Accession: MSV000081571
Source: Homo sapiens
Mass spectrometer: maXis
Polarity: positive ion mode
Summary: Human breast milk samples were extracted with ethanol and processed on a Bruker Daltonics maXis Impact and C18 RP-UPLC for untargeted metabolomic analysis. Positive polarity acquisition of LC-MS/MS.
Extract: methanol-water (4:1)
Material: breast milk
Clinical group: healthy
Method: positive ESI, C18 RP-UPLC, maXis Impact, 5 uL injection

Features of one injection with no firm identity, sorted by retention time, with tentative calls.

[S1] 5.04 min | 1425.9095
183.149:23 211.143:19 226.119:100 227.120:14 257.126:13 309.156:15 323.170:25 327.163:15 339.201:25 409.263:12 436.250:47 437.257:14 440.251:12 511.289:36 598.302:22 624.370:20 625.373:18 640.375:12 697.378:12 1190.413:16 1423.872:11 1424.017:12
Not annotated.

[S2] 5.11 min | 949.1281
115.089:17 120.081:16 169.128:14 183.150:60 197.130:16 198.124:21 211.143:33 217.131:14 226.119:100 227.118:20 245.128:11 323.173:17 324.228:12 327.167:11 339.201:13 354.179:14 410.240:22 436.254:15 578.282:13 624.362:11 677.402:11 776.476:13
Low-mass fragments fit 120.081 C8H10N+. Commonly read as 120.081 (phenylalanine immonium), though other structures fit.

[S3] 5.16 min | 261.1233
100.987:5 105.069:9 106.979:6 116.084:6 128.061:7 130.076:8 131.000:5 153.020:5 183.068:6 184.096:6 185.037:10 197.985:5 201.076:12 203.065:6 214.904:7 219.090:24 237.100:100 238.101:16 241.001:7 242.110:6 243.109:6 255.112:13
Tentative composition C14H17N2O3+. Much of the strong signal is not assigned to this ion.

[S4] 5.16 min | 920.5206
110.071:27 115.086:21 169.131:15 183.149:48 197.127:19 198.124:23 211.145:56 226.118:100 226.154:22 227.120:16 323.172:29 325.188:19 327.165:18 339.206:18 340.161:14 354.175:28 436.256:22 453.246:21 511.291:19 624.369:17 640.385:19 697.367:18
Low-mass fragments fit 115.086 C5H11N2O+, 110.071 C5H8N3+. Commonly read as 110.071 (histidine immonium), though other structures fit.

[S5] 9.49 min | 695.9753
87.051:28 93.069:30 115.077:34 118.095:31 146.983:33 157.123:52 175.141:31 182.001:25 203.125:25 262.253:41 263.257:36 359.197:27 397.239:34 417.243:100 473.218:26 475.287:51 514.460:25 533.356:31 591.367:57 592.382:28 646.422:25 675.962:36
Low-mass fragments fit 157.123 C9H17O2+, 93.069 C7H9+.
